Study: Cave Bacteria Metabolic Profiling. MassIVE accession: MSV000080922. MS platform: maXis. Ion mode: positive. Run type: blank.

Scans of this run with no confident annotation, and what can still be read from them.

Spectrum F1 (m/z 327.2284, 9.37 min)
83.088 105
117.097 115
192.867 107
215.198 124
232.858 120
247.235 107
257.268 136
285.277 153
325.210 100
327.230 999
Tentative composition C20H32NaO2+. This ion alone may not settle the call.

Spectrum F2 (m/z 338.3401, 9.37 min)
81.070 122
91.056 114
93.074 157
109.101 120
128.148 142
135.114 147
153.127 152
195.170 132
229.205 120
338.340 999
Tentative composition C22H44NO+. This scan alone may not settle the call.

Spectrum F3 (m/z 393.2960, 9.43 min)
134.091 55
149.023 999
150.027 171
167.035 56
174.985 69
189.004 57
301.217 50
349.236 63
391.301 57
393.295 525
Tentative composition C22H42NaO4+. This scan alone may not settle the call.

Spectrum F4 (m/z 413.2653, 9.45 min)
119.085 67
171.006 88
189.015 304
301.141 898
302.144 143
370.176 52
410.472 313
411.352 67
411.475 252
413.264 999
Tentatively Diisooctyl phthalate, CC(C)CCCCCOC(=O)c1ccccc1C(=O)OCCCCCC(C)C or a related isomer (C24H38O4, [M+Na]+). Likely class: Benzene and substituted derivatives. (p = 0.52).
Candidates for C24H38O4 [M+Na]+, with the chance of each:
- Dioctyl Phthalate, CCCCCCCCOC(=O)c1ccccc1C(=O)OCCCCCCCC, p=0.30
- Diisooctyl phthalate, CC(C)CCCCCOC(=O)c1ccccc1C(=O)OCCCCCC(C)C, p=0.12
- 2-O-(2-ethylhexyl) 1-O-octyl benzene-1,2-dicarboxylate, CCCCCCCCOC(=O)c1ccccc1C(=O)OCC(CC)CCCC, p=0.04
- CCCCCCC(C)OC(=O)c1ccccc1C(=O)OC(C)CCCCCC, p=0.04
- something else, p=0.50
Assigned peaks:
- 413.264 C24H38NaO4+ (precursor)
- 301.141 C16H22NaO4+
- 189.015 C8H6NaO4+

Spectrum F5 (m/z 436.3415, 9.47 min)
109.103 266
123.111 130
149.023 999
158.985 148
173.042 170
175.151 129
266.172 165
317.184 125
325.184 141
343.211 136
Tentative composition C26H46NO4+. Some main peaks are unassigned, so the spectrum may be mixed.

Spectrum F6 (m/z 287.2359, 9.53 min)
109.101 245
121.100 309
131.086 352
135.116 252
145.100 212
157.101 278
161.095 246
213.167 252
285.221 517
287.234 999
Ion C20H31O+, likely [M+H]+ of C20H30O; structure open. (p = 0.71).
Assigned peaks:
- 287.234 C20H31O+ (precursor)
- 161.095 C11H13O+
- 157.101 C12H13+
- 145.100 C11H13+
- 135.116 C10H15+
- 131.086 C10H11+
- 121.100 C9H13+
- 109.101 C8H13+

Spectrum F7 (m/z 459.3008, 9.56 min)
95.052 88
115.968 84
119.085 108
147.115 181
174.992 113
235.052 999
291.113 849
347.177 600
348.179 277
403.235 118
Ion C28H44O3P+, likely [M+H]+ of C28H43O3P; structure open. Likely class: Benzene and substituted derivatives. (p = 0.86).
Candidates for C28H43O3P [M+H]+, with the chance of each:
- bis(2,4-ditert-butylphenyl) hydrogen phosphite, CC(C)(C)c1ccc(OP(O)Oc2ccc(C(C)(C)C)cc2C(C)(C)C)c(C(C)(C)C)c1, p=0.49
- bis(3,5-ditert-butylphenyl) hydrogen phosphite, CC(C)(C)c1cc(OP(O)Oc2cc(C(C)(C)C)cc(C(C)(C)C)c2)cc(C(C)(C)C)c1, p=0.03
- bis(3,4-ditert-butylphenyl) hydrogen phosphite, CC(C)(C)c1ccc(OP(O)Oc2ccc(C(C)(C)C)c(C(C)(C)C)c2)cc1C(C)(C)C, p=0.03
- something else, p=0.45
Assigned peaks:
- 403.235 C24H36O3P+
- 347.177 C20H28O3P+
- 291.113 C16H20O3P+
- 235.052 C12H12O3P+
- 147.115 C11H15+
- 119.085 C9H11+

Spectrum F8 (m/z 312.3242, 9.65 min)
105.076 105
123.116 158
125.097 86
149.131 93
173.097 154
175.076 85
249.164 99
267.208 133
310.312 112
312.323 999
Tentative composition C20H42NO+. This scan alone may not settle the call.

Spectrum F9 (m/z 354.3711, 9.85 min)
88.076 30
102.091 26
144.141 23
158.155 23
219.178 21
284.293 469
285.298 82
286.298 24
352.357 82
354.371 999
Ion C23H48NO+, likely [M+H]+ of C23H47NO; structure open. (p = 0.81).
Candidates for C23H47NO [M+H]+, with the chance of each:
- amylamine-C18:0, CCCCCCCCCCCCCCCCCC(=O)NCCCCC, p=0.11
- N-(3-methylbutyl)octadecanamide, CCCCCCCCCCCCCCCCCC(=O)NCCC(C)C, p=0.08
- something else, p=0.81
Assigned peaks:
- 354.371 C23H48NO+ (precursor)
- 284.293 C18H38NO+
- 158.155 C9H20NO+
- 102.091 C5H12NO+
- 88.076 C4H10NO+

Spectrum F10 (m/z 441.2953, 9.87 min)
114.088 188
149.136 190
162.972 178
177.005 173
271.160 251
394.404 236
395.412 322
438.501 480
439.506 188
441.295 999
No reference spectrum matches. No formula scored well.

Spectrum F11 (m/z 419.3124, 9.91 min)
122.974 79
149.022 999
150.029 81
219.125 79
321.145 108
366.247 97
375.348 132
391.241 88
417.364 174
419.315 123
Tentative composition C26H43O4+. This scan alone may not settle the call. (p = 0.77).
Assigned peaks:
- 419.315 C26H43O4+ (precursor)
- 149.022 C8H5O3+

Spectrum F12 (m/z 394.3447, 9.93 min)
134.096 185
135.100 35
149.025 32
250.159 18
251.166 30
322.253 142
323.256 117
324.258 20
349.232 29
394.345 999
Tentatively DODPA, CC(C)(C)CC(C)(C)c1ccc(Nc2ccc(C(C)(C)CC(C)(C)C)cc2)cc1 or a related isomer (C28H43N, [M+H]+). (p = 0.57).
Candidates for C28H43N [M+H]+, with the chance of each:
- DODPA, CC(C)(C)CC(C)(C)c1ccc(Nc2ccc(C(C)(C)CC(C)(C)C)cc2)cc1, p=0.43
- something else, p=0.57
Assigned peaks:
- 394.345 C28H44N+ (precursor)
- 322.253 C23H32N+
- 134.096 C9H12N+

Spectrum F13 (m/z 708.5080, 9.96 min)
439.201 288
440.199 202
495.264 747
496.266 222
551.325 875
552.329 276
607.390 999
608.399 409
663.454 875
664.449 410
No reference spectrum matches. Tentative formulas, best first: C40H70NO9+ (89% of fragment height). Losses from the precursor: C2H7N to 663.454.

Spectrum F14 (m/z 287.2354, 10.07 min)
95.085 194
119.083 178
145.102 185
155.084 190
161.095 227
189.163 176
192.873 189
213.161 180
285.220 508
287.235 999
Tentative composition C20H31O+.

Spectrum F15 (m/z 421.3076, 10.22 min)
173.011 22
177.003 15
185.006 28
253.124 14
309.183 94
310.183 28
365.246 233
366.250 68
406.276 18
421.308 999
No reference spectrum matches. No formula scored well. Losses from the precursor: C4H8 to 365.246.

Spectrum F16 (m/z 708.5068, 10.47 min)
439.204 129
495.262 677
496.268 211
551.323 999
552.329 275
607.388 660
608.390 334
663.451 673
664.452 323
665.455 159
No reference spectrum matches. Tentative formulas, best first: C40H70NO9+ (96% of fragment height). Losses from the precursor: C2H7N to 663.451.

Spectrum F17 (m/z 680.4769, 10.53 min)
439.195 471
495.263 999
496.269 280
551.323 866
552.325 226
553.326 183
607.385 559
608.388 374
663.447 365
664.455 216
Tentative composition C42H67NO4P+. This scan alone may not settle the call. (p = 0.80).
Assigned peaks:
- 664.455 C41H63NO4P+
- 663.447 C42H64O4P+
- 608.388 C37H55NO4P+
- 607.385 C38H56O4P+
- 551.323 C34H48O4P+
- 495.263 C30H40O4P+

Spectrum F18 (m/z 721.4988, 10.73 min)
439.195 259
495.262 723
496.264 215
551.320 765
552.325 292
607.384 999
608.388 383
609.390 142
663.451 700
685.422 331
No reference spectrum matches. Tentative formulas, best first: C40H69N2O9+ (81% of fragment height).

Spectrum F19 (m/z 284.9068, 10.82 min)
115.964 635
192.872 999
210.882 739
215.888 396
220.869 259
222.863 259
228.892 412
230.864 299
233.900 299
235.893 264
Reads as inorganic or metal-containing ion. This scan alone may not settle the call. (p = 0.72)

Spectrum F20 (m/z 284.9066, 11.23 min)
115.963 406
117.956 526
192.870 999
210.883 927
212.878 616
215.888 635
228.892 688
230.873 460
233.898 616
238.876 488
Reads as inorganic or metal-containing ion. This scan alone may not settle the call. (p = 0.76)

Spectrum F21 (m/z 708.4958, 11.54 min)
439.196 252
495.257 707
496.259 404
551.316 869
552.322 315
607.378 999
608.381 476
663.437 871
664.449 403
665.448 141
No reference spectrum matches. No formula scored well. Losses from the precursor: C2H7N to 663.437.

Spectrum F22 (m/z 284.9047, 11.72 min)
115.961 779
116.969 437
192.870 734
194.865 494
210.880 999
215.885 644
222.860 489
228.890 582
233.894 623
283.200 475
Reads as inorganic or metal-containing ion. (p = 0.80)

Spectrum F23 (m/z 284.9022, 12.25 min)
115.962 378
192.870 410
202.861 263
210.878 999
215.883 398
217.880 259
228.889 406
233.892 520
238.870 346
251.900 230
Reads as inorganic or metal-containing ion. (p = 0.80)

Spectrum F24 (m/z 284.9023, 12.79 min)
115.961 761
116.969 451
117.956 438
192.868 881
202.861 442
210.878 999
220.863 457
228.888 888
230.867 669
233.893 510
Reads as inorganic or metal-containing ion. (p = 0.80)

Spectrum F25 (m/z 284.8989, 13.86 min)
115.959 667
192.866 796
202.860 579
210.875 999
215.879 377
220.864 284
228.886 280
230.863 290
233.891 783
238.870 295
Reads as inorganic or metal-containing ion. (p = 0.80)

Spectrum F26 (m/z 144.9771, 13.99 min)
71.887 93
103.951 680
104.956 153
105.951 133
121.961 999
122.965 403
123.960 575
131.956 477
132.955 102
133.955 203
Reads as inorganic or metal-containing ion. (p = 0.80)

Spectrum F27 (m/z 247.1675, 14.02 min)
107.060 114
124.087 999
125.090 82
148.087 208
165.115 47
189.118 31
Tentative composition C12H19N6+. (p = 0.74).
Assigned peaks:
- 165.115 C8H13N4+
- 148.087 C8H10N3+
- 124.087 C6H10N3+
- 107.060 C6H7N2+
